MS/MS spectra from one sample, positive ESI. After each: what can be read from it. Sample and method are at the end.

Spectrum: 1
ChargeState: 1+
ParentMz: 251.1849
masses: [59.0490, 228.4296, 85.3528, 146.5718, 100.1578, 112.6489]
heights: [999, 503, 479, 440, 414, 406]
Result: Ion formula C12H27O5+; adduct and structure open. This scan alone may not settle the call. Some main peaks are unassigned, so the spectrum may be mixed. Observed at 44 s. Collision energy 50.

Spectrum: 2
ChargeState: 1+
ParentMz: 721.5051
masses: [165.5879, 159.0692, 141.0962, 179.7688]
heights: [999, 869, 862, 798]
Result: Tentative composition C44H70N2O4P+. Another ion of the same compound would help confirm this. Some main peaks are unassigned, so the spectrum may be mixed. Observed at 44 s. Collision energy 50.

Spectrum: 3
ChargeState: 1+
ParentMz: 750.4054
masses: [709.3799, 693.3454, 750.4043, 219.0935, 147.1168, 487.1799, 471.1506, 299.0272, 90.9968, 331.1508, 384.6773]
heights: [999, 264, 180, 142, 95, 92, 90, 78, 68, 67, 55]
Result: Small ions: 147.1168 C11H15+. Observed at 44 s. Collision energy 50.

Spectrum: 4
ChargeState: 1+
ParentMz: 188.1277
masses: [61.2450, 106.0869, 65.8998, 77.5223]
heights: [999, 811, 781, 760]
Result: Tentative composition C9H18NO3+. This scan alone may not settle the call. Some main peaks are unassigned, so the spectrum may be mixed. Observed at 44 s. Collision energy 50.

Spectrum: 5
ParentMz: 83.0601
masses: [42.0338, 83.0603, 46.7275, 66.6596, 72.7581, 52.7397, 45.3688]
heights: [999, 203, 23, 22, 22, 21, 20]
assignment: ["C2H4N+", "precursor", null, null, null, null, null]
Result: Ion formula C4H7N2+; adduct and structure open. This scan alone may not settle the call. Estimated probability 0.98. Observed at 44 s. Collision energy 50.

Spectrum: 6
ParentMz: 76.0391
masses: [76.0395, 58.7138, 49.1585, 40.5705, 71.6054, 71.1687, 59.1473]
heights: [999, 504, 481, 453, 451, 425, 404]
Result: Tentative composition C2H6NO2+. This scan alone may not settle the call. Some main peaks are unassigned, so the spectrum may be mixed. Observed at 44 s. Collision energy 50.

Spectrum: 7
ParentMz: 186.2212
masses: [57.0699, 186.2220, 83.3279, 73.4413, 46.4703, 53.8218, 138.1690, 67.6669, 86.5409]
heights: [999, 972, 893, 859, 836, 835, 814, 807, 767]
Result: Ion formula C12H28N+; adduct and structure open. This scan alone may not settle the call. Some main peaks are unassigned, so the spectrum may be mixed. Observed at 45 s. Collision energy 50.

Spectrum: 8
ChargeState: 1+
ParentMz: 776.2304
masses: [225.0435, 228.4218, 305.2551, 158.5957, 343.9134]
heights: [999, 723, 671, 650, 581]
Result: Reads as siloxane background ion. This scan alone may not settle the call. Estimated probability 0.93. Observed at 45 s. Collision energy 50.

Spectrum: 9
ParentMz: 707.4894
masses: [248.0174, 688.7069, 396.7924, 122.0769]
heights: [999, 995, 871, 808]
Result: Tentative composition C35H72NaO12+. Another ion of the same compound would help confirm this. Some main peaks are unassigned, so the spectrum may be mixed. Observed at 45 s. Collision energy 50.

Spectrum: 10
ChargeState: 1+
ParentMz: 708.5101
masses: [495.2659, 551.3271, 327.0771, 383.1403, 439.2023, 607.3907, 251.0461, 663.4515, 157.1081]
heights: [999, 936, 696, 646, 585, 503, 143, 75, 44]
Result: Tentative formulas, best first: C44H71NO4P+, score 0.31. Observed at 45 s. Collision energy 50.

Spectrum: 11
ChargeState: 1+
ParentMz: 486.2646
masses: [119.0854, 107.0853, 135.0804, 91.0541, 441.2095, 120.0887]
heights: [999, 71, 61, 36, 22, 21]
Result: Small ions: 135.0804 C9H11O+, 119.0854 C9H11+, 107.0853 C8H11+. Tentative formulas, best first: C19H40N3O11+, score 0.09. Observed at 45 s. Collision energy 50.

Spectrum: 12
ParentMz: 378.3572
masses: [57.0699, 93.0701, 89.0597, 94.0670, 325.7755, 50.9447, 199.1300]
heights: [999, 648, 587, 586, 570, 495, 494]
assignment: ["C4H9+", "C7H9+", null, null, null, null, null]
Result: Tentatively 2-[2-(2-pentadecoxyethoxy)ethoxy]ethanol, CCCCCCCCCCCCCCCOCCOCCOCCO or a related isomer (C21H44O4, [M+NH4]+). This scan alone may not settle the call. Estimated probability 0.51. Observed at 45 s. Collision energy 50.
Ranked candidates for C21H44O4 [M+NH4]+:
- 2-[2-(2-pentadecoxyethoxy)ethoxy]ethanol, CCCCCCCCCCCCCCCOCCOCCOCCO, p=0.26
- other, p=0.74

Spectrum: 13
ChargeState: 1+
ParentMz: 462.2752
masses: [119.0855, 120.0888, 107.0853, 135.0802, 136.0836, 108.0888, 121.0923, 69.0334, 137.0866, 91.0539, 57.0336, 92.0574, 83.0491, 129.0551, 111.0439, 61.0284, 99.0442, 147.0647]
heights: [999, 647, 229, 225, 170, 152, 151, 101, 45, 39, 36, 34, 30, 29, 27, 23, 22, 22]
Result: Tentative composition C26H38NO6+. What was isolated is the M+2 isotope of that ion. Estimated probability 0.57. Observed at 45 s. Collision energy 50.

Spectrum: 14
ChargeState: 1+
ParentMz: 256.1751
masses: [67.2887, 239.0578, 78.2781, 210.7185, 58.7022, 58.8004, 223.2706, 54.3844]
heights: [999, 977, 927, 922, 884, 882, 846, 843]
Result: Ion formula C10H26NO6+; adduct and structure open. This scan alone may not settle the call. Some main peaks are unassigned, so the spectrum may be mixed. Observed at 45 s. Collision energy 50.

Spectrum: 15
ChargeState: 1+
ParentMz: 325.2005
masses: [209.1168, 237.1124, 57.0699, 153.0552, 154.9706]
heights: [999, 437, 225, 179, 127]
assignment: ["C12H17O3+", "C13H17O4+", "C4H9+", "C8H9O3+", null]
Result: C18H29O5+; most likely C18H28O5 as [M+H]+. No structure assigned. This scan alone may not settle the call. Estimated probability 0.78. Observed at 45 s. Collision energy 50.

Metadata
Sample origin: Homo sapiens (uninfected)
MS platform: Thermo Orbitrap Exploris 240
Treatment: vehicle (DMSO)
Material: red blood cells
Health: uninfected
Time: 8 h
Run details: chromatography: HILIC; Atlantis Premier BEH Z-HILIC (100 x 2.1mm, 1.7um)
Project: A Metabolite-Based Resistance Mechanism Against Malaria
